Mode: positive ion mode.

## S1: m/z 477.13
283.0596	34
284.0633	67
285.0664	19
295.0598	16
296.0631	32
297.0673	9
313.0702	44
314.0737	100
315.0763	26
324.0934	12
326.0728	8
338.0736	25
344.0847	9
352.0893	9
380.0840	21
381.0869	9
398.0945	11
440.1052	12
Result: Tentative composition C23H23O11+. What was isolated is the M+2 isotope of that ion. Retention time: 2.5 min.

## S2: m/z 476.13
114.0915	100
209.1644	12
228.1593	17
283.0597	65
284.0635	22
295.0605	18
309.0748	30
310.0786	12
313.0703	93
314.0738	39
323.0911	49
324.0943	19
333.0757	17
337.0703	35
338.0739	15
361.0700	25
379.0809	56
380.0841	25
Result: Low-mass fragments fit 114.0915 C6H12NO+. Formula: undetermined. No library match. Retention time: 2.5 min.

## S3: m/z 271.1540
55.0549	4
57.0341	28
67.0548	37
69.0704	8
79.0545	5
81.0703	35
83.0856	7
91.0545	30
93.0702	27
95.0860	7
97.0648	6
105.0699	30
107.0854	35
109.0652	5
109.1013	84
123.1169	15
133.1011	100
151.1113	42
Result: Low-mass fragments fit 133.1011 C10H13+, 123.1169 C9H15+, 109.1013 C8H13+, 107.0854 C8H11+, 105.0699 C8H9+, 97.0648 C6H9O+, 95.0860 C7H11+, 93.0702 C7H9+, 91.0545 C7H7+, 83.0856 C6H11+, 81.0703 C6H9+, 79.0545 C6H7+, 69.0704 C5H9+, 67.0548 C5H7+, 57.0341 C3H5O+. Possible markers: 91.0545 (benzyl or tropylium). Formula: undetermined. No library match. Retention time: 2.9 min.

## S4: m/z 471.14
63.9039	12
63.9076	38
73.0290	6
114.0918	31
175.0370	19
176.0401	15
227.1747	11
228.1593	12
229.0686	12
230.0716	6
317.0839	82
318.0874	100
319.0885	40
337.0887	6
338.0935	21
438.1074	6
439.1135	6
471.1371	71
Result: Low-mass fragments fit 114.0918 C6H12NO+, 73.0290 C3H5O2+. Formula: undetermined. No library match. Retention time: 1.7 min.

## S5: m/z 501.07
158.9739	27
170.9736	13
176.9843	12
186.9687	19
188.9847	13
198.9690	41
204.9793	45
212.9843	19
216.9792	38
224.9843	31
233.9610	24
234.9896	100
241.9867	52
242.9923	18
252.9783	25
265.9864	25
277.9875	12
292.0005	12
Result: Likely inorganic or metal-containing ion. (p = 0.80). Retention time: 1.7 min.

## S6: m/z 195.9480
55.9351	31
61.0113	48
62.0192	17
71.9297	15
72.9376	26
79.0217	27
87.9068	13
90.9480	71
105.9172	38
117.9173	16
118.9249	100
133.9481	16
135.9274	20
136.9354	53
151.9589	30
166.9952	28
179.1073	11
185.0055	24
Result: Likely inorganic or metal-containing ion. (p = 0.80). Retention time: 2.9 min.

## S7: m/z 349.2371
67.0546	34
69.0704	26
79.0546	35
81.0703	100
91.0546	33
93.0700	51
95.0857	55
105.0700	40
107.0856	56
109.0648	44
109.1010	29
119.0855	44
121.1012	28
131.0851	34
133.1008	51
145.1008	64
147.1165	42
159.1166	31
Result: Low-mass fragments fit 159.1166 C12H15+, 119.0855 C9H11+, 109.1010 C8H13+, 109.0648 C7H9O+, 107.0856 C8H11+, 105.0700 C8H9+, 95.0857 C7H11+, 93.0700 C7H9+, 91.0546 C7H7+, 81.0703 C6H9+, 79.0546 C6H7+, 69.0704 C5H9+, 67.0546 C5H7+. Possible markers: 91.0546 (benzyl or tropylium). Formula: undetermined. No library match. Retention time: 3.1 min.

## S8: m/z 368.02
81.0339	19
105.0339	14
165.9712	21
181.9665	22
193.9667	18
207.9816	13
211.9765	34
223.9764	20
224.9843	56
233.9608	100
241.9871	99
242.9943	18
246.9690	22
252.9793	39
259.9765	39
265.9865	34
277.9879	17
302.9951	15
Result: Likely inorganic or metal-containing ion. (p = 0.80). Retention time: 1.7 min.

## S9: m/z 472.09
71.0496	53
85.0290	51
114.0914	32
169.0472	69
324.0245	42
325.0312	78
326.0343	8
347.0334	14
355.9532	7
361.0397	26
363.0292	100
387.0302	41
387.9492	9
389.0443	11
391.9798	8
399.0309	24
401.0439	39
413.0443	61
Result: Low-mass fragments fit 114.0914 C6H12NO+, 85.0290 C4H5O2+, 71.0496 C4H7O+. Formula: undetermined. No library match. Retention time: 2.2 min.

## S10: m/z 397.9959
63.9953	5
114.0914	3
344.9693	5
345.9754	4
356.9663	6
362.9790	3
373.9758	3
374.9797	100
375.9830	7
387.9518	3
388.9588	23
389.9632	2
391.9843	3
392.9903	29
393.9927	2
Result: Likely inorganic or metal-containing ion. (p = 0.80). Retention time: 2.2 min.

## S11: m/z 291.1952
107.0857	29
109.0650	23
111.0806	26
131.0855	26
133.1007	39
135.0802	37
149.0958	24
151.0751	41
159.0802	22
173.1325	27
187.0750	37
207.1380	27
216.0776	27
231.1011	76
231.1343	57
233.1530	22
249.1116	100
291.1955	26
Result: Low-mass fragments fit 173.1325 C13H17+, 159.0802 C11H11O+, 135.0802 C9H11O+, 131.0855 C10H11+, 111.0806 C7H11O+, 109.0650 C7H9O+, 107.0857 C8H11+. Formula: undetermined. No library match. Retention time: 2.8 min.

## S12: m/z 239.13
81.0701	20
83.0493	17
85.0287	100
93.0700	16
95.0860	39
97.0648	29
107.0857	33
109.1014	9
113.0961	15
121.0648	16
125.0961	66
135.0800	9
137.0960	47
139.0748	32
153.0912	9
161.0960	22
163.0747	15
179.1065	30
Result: Low-mass fragments fit 109.1014 C8H13+, 107.0857 C8H11+, 95.0860 C7H11+, 93.0700 C7H9+, 85.0287 C4H5O2+, 81.0701 C6H9+. Formula: undetermined. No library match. Retention time: 2.9 min.

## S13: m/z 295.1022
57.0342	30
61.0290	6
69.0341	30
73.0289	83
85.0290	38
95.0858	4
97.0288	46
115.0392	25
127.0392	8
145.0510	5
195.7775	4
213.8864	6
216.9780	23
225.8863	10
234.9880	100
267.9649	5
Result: Low-mass fragments fit 127.0392 C6H7O3+, 115.0392 C5H7O3+, 97.0288 C5H5O2+, 85.0290 C4H5O2+, 73.0289 C3H5O2+, 69.0341 C4H5O+, 61.0290 C2H5O2+. Formula: undetermined. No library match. Retention time: 1.7 min.

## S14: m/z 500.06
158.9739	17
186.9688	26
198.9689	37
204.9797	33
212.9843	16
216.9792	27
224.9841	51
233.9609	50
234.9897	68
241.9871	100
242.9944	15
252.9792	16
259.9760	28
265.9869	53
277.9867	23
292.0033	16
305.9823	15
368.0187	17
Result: Likely inorganic or metal-containing ion. (p = 0.80). Retention time: 1.7 min.

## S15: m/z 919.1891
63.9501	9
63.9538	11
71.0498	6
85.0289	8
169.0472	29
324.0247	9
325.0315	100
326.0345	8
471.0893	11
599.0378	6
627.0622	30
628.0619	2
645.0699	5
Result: Low-mass fragments fit 85.0289 C4H5O2+, 71.0498 C4H7O+. Formula: undetermined. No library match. Retention time: 2.2 min.

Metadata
Sample origin: Euphorbiaceae
Acquired on: Q-Exactive Plus
Preparation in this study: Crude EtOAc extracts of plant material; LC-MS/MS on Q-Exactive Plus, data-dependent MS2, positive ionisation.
Method: Q-Exactive Plus, ddMS2, positive mode
Extract: ethyl acetate
Setting: New Caledonia
Material: plant crude extract
Dataset: New Caledonian Euphorbiaceae part2
Repository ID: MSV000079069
